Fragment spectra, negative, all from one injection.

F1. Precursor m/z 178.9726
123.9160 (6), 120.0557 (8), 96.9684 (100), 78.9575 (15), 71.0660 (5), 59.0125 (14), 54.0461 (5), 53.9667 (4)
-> Likely salt cluster ion: C2H5O6PNa-. The spectrum may be mixed. Observed at 16.1 min. CE 24.

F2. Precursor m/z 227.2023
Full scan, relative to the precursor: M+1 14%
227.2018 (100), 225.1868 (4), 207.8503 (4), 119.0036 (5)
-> Ion formula probably C14H27O2-. Observed at 16.1 min. CE 24.

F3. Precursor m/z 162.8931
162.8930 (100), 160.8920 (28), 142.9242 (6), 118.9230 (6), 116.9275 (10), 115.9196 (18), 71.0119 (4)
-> Reads as inorganic or metal-containing ion. Observed at 16.1 min. CE 24.

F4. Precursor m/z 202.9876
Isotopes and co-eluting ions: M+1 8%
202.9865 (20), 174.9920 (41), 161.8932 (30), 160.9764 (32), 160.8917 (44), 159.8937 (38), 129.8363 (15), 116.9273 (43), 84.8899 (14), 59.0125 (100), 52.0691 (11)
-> Mass differences fit CO to 174.9920, C2H2O to 160.9764. Observed at 16.1 min. CE 24.

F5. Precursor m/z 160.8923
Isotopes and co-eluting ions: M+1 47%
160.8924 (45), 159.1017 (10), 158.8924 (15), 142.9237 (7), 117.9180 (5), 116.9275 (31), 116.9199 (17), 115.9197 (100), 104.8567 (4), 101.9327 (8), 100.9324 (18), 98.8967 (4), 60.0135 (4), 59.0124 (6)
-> Reads as inorganic or metal-containing ion. Observed at 16.1 min. CE 24.

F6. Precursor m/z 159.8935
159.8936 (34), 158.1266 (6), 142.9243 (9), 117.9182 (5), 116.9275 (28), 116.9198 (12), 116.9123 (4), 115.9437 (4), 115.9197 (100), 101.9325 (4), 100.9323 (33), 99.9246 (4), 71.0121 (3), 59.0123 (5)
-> Reads as inorganic or metal-containing ion. Observed at 16.1 min. CE 24.

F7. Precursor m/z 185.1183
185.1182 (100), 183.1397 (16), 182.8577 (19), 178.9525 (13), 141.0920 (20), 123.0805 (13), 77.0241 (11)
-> Ion formula probably C10H17O3-. This scan alone may not settle the call. The spectrum may be mixed. Observed at 16.2 min. CE 24.

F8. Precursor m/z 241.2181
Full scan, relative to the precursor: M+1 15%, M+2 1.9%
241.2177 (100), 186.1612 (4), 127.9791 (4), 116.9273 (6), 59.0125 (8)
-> Ion formula probably C15H29O2-. Observed at 16.2 min. CE 24.

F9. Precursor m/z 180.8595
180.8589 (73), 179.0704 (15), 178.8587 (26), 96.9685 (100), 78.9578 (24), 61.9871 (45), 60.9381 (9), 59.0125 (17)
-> Reads as inorganic or metal-containing ion. Observed at 16.2 min. CE 24.

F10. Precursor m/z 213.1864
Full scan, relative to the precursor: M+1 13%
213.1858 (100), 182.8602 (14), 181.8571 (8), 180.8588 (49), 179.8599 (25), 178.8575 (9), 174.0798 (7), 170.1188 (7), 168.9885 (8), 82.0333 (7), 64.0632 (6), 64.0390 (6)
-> Reads as inorganic or metal-containing ion. Observed at 16.2 min. CE 24.

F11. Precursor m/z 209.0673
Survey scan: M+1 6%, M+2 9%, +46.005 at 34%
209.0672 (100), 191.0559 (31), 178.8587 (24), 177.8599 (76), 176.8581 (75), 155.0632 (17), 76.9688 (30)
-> Reads as inorganic or metal-containing ion. Observed at 16.2 min. CE 24.

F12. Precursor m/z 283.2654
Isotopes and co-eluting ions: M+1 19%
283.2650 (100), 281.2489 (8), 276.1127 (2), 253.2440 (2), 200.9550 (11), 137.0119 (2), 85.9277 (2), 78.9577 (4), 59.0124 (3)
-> Likely formula C18H36O2 ([M-H]-, ion C18H35O2-). Observed at 16.2 min. CE 24.

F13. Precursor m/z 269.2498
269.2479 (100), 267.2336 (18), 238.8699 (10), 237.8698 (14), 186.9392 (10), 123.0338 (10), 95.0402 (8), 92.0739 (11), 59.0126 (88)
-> Likely formula C17H34O2 ([M-H]-, ion C17H33O2-). The spectrum may be mixed. Observed at 16.2 min. CE 24.

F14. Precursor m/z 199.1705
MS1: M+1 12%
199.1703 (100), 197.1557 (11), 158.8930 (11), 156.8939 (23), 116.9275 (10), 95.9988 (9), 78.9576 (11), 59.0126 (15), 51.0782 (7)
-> Ion formula probably C12H23O2-. This scan alone may not settle the call. Observed at 16.2 min. CE 24.

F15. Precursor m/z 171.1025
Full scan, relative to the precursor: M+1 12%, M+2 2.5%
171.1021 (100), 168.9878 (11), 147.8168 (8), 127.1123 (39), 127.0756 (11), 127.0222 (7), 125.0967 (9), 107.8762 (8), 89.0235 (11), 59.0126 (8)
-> Mass differences fit CO2 to 127.1123, CH2O2 to 125.0967. Observed at 16.2 min. CE 24.

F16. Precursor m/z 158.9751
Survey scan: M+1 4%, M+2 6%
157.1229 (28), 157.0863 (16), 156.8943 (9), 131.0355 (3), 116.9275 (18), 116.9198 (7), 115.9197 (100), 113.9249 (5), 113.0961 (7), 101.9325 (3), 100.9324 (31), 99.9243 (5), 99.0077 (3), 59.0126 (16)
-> Reads as inorganic or metal-containing ion. Observed at 16.3 min. CE 24.

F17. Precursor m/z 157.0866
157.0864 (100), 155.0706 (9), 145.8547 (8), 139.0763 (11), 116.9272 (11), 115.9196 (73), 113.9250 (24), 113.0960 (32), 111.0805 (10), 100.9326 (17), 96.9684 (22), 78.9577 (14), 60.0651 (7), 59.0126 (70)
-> Mass differences fit CO2 to 113.0960. The spectrum may be mixed. Observed at 16.3 min. CE 24.

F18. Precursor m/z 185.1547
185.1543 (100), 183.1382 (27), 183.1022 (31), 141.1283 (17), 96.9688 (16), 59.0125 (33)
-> Ion formula probably C11H21O2-. The spectrum may be mixed. Observed at 16.3 min. CE 24.

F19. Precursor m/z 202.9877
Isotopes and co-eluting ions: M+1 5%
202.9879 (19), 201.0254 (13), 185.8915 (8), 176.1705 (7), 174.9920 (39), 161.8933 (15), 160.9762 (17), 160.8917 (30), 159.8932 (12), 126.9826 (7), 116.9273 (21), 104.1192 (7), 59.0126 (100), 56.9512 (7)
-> Mass differences fit CO to 174.9920, C2H2O to 160.9762. Observed at 16.3 min. CE 24.

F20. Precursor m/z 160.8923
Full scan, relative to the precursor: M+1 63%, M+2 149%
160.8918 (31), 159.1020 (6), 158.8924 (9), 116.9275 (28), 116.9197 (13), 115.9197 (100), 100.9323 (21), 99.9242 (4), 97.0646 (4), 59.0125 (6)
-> Reads as inorganic or metal-containing ion. Observed at 16.3 min. CE 24.

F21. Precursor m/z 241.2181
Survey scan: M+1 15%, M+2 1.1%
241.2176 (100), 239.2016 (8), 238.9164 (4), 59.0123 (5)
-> Composition C15H29O2-; not identified further. Observed at 16.3 min. CE 24.

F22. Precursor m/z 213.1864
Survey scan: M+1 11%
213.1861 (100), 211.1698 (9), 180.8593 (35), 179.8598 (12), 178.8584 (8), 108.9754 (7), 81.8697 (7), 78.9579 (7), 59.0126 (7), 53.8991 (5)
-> Ion formula probably C13H25O2-. This scan alone may not settle the call. Observed at 16.4 min. CE 24.

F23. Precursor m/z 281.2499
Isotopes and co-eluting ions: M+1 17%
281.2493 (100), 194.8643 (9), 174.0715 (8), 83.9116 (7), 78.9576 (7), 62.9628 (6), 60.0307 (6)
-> Ion formula probably C18H33O2-. Observed at 16.4 min. CE 24.

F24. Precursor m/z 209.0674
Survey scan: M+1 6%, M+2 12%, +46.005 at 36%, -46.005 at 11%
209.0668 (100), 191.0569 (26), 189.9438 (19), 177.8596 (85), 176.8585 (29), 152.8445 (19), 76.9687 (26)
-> Reads as inorganic or metal-containing ion. Observed at 16.4 min. CE 24.

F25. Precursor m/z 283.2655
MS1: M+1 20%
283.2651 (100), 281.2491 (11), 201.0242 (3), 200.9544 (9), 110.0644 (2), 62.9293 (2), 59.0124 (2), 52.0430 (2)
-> Likely formula C18H36O2 ([M-H]-, ion C18H35O2-). Observed at 16.4 min. CE 24.

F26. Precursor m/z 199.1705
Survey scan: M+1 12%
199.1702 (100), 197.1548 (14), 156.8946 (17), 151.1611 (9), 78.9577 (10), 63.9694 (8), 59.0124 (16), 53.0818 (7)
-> Ion formula probably C12H23O2-. Observed at 16.4 min. CE 24.

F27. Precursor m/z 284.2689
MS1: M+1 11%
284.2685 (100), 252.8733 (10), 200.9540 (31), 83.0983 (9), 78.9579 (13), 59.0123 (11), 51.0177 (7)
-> Ion formula probably C18H35O2-. What was isolated is the M+1 isotope of that ion. Observed at 16.4 min. CE 24.

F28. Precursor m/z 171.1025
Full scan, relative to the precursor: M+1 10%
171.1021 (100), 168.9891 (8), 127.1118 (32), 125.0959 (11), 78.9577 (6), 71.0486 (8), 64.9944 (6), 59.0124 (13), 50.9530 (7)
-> Mass differences fit CO2 to 127.1118, CH2O2 to 125.0959. Observed at 16.4 min. CE 24.

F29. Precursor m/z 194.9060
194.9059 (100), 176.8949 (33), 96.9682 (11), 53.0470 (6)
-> Reads as inorganic or metal-containing ion. This scan alone may not settle the call. Observed at 16.4 min. CE 24.

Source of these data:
Species: Homo sapiens
Mass spectrometer: Thermo Q Exactive Orbitrap
Study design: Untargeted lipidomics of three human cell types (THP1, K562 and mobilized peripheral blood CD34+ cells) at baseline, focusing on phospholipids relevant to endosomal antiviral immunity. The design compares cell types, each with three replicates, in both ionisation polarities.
Material: cultured cells
Strain: THP1
Genotype: IFITM3 overexpression
Sample: group: THP1 Oe-IFITM3; chromatography: Reversed phase; ACQUITY UPLC HSS T3 (150 x 2.1mm,1.8um)
Data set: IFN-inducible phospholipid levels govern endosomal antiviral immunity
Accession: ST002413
